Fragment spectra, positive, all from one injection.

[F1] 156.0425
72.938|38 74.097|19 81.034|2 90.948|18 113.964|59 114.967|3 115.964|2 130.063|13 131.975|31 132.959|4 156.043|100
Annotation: Likely inorganic or metal-containing ion. This scan alone may not settle the call. Eluted at 9 s.

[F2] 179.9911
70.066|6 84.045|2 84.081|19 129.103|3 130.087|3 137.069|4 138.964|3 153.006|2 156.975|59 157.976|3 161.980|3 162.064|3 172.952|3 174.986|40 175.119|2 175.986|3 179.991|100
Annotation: Unknown. Eluted at 14 s.

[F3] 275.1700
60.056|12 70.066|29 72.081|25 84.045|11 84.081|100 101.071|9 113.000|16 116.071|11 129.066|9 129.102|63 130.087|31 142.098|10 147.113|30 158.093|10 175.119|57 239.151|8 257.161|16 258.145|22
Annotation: Losses from the precursor: NH3 to 258.145. By mass alone: 158.093 C6H12N3O2+, 147.113 C6H15N2O2+, 142.098 C6H12N3O+, 130.087 C6H12NO2+, 129.102 C6H13N2O+, 129.066 C5H9N2O2+, 116.071 C5H10NO2+, 101.071 C4H9N2O+, 84.081 C5H10N+, 84.045 C4H6NO+, 72.081 C4H10N+, 70.066 C4H8N+. Eluted at 15 s.

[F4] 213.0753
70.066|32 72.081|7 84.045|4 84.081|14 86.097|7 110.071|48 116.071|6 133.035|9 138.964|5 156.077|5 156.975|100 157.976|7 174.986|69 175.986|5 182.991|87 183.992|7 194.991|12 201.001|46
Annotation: C6H14KN4O2+; most likely C6H14N4O2 as [M+K]+. No structure assigned. Eluted at 15 s.

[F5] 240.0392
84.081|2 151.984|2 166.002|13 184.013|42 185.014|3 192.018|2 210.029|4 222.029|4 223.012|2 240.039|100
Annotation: Likely metal adduct ion. Eluted at 16 s.

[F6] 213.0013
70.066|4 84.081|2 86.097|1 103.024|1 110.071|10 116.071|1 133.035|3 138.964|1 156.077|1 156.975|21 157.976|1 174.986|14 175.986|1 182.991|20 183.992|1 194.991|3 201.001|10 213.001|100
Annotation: Losses from the precursor: H2O to 194.991, CH2O to 182.991, HPO3 to 133.035. Eluted at 16 s.

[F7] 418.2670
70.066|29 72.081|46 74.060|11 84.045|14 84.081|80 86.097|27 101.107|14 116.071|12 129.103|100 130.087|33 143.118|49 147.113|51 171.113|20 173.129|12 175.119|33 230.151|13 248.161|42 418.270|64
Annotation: Tentative formulas, best first: C18H36N5O6+, score 0.80. Top candidate: [M+H]+ of C18H35N5O6. Assuming C18H36N5O6+: main product ions: 248.161 C10H22N3O4+, 230.151 C10H20N3O3+, 175.119 C6H15N4O2+, 173.129 C8H17N2O2+, 171.113 C8H15N2O2+, 147.113 C6H15N2O2+, 143.118 C7H15N2O+, 130.087 C6H12NO2+, 129.103 C6H13N2O+, 116.071 C5H10NO2+, 101.107 C5H13N2+, 86.097 C5H12N+, 84.081 C5H10N+, 84.045 C4H6NO+, 74.060 C3H8NO+, 72.081 C4H10N+, 70.066 C4H8N+. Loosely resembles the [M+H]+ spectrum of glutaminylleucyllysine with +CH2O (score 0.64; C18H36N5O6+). Eluted at 18 s.

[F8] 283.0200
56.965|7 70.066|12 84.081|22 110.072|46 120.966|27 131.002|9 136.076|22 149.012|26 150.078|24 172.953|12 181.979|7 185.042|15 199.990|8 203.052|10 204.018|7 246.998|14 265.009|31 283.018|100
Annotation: Losses from the precursor: H2O to 265.009, H3PO4 to 185.042, C6H10O5 to 120.966. By mass alone: 70.066 C4H8N+. Eluted at 18 s.

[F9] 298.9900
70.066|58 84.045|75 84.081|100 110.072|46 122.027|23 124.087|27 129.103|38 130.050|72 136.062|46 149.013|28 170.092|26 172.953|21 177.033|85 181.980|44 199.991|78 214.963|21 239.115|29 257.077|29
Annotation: By mass alone: 84.081 C5H10N+, 84.045 C4H6NO+, 70.066 C4H8N+. Eluted at 19 s.

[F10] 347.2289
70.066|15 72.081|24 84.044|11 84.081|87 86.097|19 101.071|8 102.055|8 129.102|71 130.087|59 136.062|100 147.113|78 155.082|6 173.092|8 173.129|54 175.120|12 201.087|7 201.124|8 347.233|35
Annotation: The ion is C15H31N4O5+. Class: Polypeptides. Eluted at 19 s.
Assigned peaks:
- 70.066 = C4H8N+
- 72.081 = C4H10N+
- 84.044 = C4H6NO+
- 84.081 = C5H10N+
- 86.097 = C5H12N+
- 101.071 = C4H9N2O+
- 102.055 = C4H8NO2+
- 129.102 = C6H13N2O+
- 130.087 = C6H12NO2+
- 147.113 = C6H15N2O2+
- 155.082 = C7H11N2O2+
- 173.092 = C7H13N2O3+
- 173.129 = C8H17N2O2+
- 175.120 = C6H15N4O2+
- 201.087 = C8H13N2O4+
- 201.124 = C9H17N2O3+
- 347.233 = C15H31N4O5+ (precursor)

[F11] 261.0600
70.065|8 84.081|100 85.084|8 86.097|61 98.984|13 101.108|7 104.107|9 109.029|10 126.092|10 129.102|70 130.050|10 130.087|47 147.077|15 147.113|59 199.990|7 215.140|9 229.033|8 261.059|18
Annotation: By mass alone: 130.050 C5H8NO3+, 109.029 C6H5O2+, 70.065 C4H8N+. Eluted at 19 s.

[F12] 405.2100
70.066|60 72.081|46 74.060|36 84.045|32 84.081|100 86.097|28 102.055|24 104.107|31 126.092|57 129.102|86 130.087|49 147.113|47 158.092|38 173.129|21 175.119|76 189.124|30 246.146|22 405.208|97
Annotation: C15H29N6O7+; most likely C15H28N6O7 as [M+H]+. No structure assigned. Class: Polypeptides. This scan alone may not settle the call. Eluted at 20 s.
Assigned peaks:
- 70.066 = C4H8N+
- 72.081 = C4H10N+
- 74.060 = C3H8NO+
- 84.045 = C4H6NO+
- 84.081 = C5H10N+
- 86.097 = C5H12N+
- 102.055 = C4H8NO2+
- 104.107 = C5H14NO+
- 126.092 = C7H12NO+
- 129.102 = C6H13N2O+
- 130.087 = C6H12NO2+
- 147.113 = C6H15N2O2+
- 158.092 = C6H12N3O2+
- 173.129 = C8H17N2O2+
- 175.119 = C6H15N4O2+
- 189.124 = C8H17N2O3+
- 246.146 = C10H20N3O4+
- 405.208 = C15H29N6O7+ (precursor)
Possible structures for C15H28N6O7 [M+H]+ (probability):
- Thr-Glu-Arg, CC(O)C(N)C(=O)NC(CCC(=O)O)C(=O)NC(CCCN=C(N)N)C(=O)O 0.40
- something else 0.60

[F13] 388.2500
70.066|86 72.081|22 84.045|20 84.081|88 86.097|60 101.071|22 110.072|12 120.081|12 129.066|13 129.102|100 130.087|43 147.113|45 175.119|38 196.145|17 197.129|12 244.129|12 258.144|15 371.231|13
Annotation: By mass alone: 147.113 C6H15N2O2+, 130.087 C6H12NO2+, 129.102 C6H13N2O+, 129.066 C5H9N2O2+, 120.081 C8H10N+, 110.072 C5H8N3+, 101.071 C4H9N2O+, 86.097 C5H12N+, 84.081 C5H10N+, 84.045 C4H6NO+, 72.081 C4H10N+, 70.066 C4H8N+. Eluted at 22 s.

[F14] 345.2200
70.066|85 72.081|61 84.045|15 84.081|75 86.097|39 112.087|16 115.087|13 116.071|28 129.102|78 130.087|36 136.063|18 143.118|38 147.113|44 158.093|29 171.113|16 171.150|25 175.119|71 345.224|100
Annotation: By mass alone: 171.150 C9H19N2O+, 171.113 C8H15N2O2+, 147.113 C6H15N2O2+, 143.118 C7H15N2O+, 130.087 C6H12NO2+, 129.102 C6H13N2O+, 116.071 C5H10NO2+, 115.087 C5H11N2O+, 112.087 C5H10N3+, 86.097 C5H12N+, 84.081 C5H10N+, 84.045 C4H6NO+, 72.081 C4H10N+, 70.066 C4H8N+. Eluted at 22 s.

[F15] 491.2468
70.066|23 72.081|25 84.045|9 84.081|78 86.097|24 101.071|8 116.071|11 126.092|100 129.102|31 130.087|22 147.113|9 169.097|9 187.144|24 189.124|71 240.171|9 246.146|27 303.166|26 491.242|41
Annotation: By mass alone: 147.113 C6H15N2O2+, 130.087 C6H12NO2+, 126.092 C7H12NO+, 116.071 C5H10NO2+, 101.071 C4H9N2O+, 86.097 C5H12N+, 84.081 C5H10N+, 84.045 C4H6NO+, 72.081 C4H10N+, 70.066 C4H8N+. Eluted at 22 s.

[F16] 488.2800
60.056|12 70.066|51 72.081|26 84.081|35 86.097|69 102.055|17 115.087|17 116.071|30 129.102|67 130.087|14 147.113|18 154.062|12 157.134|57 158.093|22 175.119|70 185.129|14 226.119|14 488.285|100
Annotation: By mass alone: 158.093 C6H12N3O2+, 157.134 C8H17N2O+, 147.113 C6H15N2O2+, 130.087 C6H12NO2+, 129.102 C6H13N2O+, 116.071 C5H10NO2+, 115.087 C5H11N2O+, 102.055 C4H8NO2+, 86.097 C5H12N+, 84.081 C5H10N+, 72.081 C4H10N+, 70.066 C4H8N+. Eluted at 22 s.

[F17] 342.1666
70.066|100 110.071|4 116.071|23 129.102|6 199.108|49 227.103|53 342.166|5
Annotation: Likely Pro-Glu-Pro, O=C(O)CCC(NC(=O)C1CCCN1)C(=O)N1CCCC1C(=O)O or a close isomer (C15H23N3O6, [M+H]+). Class: Polypeptides. Eluted at 23 s.
Assigned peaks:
- 70.066 = C4H8N+
- 110.071 = C5H8N3+
- 116.071 = C5H10NO2+
- 129.102 = C6H13N2O+
- 199.108 = C9H15N2O3+
- 227.103 = C10H15N2O4+
- 342.166 = C15H24N3O6+ (precursor)
Possible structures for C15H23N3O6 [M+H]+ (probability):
- Pro-Glu-Pro, O=C(O)CCC(NC(=O)C1CCCN1)C(=O)N1CCCC1C(=O)O 0.73
- something else 0.27

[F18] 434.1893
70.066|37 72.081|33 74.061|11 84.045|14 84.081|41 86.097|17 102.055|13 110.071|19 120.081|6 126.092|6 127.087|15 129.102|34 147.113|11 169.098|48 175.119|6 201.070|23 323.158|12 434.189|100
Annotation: Ion formula probably C16H28N5O9+. This ion alone may not settle the call. Eluted at 24 s.
Assigned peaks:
- 70.066 = C4H8N+
- 72.081 = C4H10N+
- 74.061 = C3H8NO+
- 84.045 = C4H6NO+
- 84.081 = C5H10N+
- 86.097 = C5H12N+
- 102.055 = C4H8NO2+
- 110.071 = C5H8N3+
- 120.081 = C8H10N+
- 126.092 = C7H12NO+
- 127.087 = C6H11N2O+
- 129.102 = C6H13N2O+
- 147.113 = C6H15N2O2+
- 169.098 = C8H13N2O2+
- 175.119 = C6H15N4O2+
- 323.158 = C11H23N4O7+
- 434.189 = C16H28N5O9+ (precursor)

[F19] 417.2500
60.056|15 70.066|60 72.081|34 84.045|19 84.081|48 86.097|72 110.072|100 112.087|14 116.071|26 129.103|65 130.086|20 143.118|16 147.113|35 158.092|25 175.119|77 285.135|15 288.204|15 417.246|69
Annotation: By mass alone: 158.092 C6H12N3O2+, 147.113 C6H15N2O2+, 143.118 C7H15N2O+, 129.103 C6H13N2O+, 116.071 C5H10NO2+, 112.087 C5H10N3+, 110.072 C5H8N3+, 86.097 C5H12N+, 84.081 C5H10N+, 84.045 C4H6NO+, 72.081 C4H10N+, 70.066 C4H8N+. Tentative formulas, best first: C22H33N4O4+, score 0.41. Eluted at 25 s.

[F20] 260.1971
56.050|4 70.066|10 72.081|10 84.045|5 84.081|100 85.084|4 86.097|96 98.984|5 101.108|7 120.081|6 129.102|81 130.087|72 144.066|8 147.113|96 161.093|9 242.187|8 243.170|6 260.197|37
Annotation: C12H26N3O3+; most likely C12H25N3O3 as [M+H]+. No structure assigned. Class: Carboxylic acids and derivatives. Eluted at 27 s.
Assigned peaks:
- 56.050 = C3H6N+
- 70.066 = C4H8N+
- 72.081 = C4H10N+
- 84.045 = C4H6NO+
- 84.081 = C5H10N+
- 86.097 = C5H12N+
- 101.108 = C5H13N2+
- 120.081 = C8H10N+
- 129.102 = C6H13N2O+
- 130.087 = C6H12NO2+
- 144.066 = C6H10NO3+
- 147.113 = C6H15N2O2+
- 161.093 = C6H13N2O3+
- 242.187 = C12H24N3O2+
- 243.170 = C12H23N2O3+
- 260.197 = C12H26N3O3+ (precursor)
Possible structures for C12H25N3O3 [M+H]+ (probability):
- isoleucyl-lysine, CCC(C)C(N)C(=O)NC(CCCCN)C(=O)O 0.20
- leucyllysine, CC(C)CC(N)C(=O)NC(CCCCN)C(=O)O 0.12
- something else 0.68

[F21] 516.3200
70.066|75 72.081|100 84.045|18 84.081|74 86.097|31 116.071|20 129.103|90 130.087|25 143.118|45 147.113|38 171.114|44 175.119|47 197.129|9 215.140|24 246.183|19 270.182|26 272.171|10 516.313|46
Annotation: By mass alone: 147.113 C6H15N2O2+, 143.118 C7H15N2O+, 130.087 C6H12NO2+, 129.103 C6H13N2O+, 116.071 C5H10NO2+, 86.097 C5H12N+, 84.081 C5H10N+, 84.045 C4H6NO+, 72.081 C4H10N+, 70.066 C4H8N+. Eluted at 27 s.

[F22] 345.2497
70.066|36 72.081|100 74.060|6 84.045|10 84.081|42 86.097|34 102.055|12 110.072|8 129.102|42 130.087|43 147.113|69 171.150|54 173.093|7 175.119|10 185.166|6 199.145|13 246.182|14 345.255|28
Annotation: [M+H]+ of C16H32N4O4; a weak lead is valylvalyllysine, CC(C)C(N)C(=O)NC(C(=O)NC(CCCCN)C(=O)O)C(C)C or something close to it. Class: Polypeptides. Eluted at 29 s.
Assigned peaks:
- 70.066 = C4H8N+
- 72.081 = C4H10N+
- 74.060 = C3H8NO+
- 84.045 = C4H6NO+
- 84.081 = C5H10N+
- 86.097 = C5H12N+
- 102.055 = C4H8NO2+
- 110.072 = C5H8N3+
- 129.102 = C6H13N2O+
- 130.087 = C6H12NO2+
- 147.113 = C6H15N2O2+
- 171.150 = C9H19N2O+
- 173.093 = C7H13N2O3+
- 175.119 = C6H15N4O2+
- 185.166 = C10H21N2O+
- 199.145 = C10H19N2O2+
- 246.182 = C11H24N3O3+
- 345.255 = C16H33N4O4+ (precursor)
Possible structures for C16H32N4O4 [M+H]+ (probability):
- valylvalyllysine, CC(C)C(N)C(=O)NC(C(=O)NC(CCCCN)C(=O)O)C(C)C 0.65
- something else 0.35

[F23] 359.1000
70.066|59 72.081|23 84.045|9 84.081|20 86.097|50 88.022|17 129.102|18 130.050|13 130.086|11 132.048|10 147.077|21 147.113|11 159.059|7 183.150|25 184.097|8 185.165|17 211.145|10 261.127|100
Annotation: By mass alone: 147.113 C6H15N2O2+, 147.077 C5H11N2O3+, 130.086 C6H12NO2+, 130.050 C5H8NO3+, 129.102 C6H13N2O+, 86.097 C5H12N+, 84.081 C5H10N+, 84.045 C4H6NO+, 72.081 C4H10N+, 70.066 C4H8N+. Eluted at 30 s.

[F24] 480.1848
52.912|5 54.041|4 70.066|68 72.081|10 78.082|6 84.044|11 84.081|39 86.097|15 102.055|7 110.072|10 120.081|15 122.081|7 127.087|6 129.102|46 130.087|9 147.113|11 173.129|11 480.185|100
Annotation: By mass alone: 173.129 C8H17N2O2+, 147.113 C6H15N2O2+, 130.087 C6H12NO2+, 129.102 C6H13N2O+, 127.087 C6H11N2O+, 122.081 C4H12NO3+, 120.081 C8H10N+, 110.072 C5H8N3+, 102.055 C4H8NO2+, 86.097 C5H12N+, 84.081 C5H10N+, 84.044 C4H6NO+, 72.081 C4H10N+, 70.066 C4H8N+. Tentative formulas, best first: C18H30N3O12+, score 0.08. Eluted at 31 s.

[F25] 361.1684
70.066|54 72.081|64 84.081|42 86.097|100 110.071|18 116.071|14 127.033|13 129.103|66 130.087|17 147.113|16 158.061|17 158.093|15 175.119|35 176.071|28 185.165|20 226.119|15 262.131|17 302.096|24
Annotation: Losses from the precursor: C3H9N to 302.096. By mass alone: 158.093 C6H12N3O2+, 147.113 C6H15N2O2+, 130.087 C6H12NO2+, 129.103 C6H13N2O+, 116.071 C5H10NO2+, 110.071 C5H8N3+, 86.097 C5H12N+, 84.081 C5H10N+, 72.081 C4H10N+, 70.066 C4H8N+. Eluted at 31 s.

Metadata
Organism: Mus musculus
MS platform: Q Exactive
Preparation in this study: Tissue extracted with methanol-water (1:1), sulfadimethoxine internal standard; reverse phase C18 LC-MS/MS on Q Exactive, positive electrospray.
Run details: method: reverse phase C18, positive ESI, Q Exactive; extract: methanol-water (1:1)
Data set: ABX 3D Mouse Plates 1-16
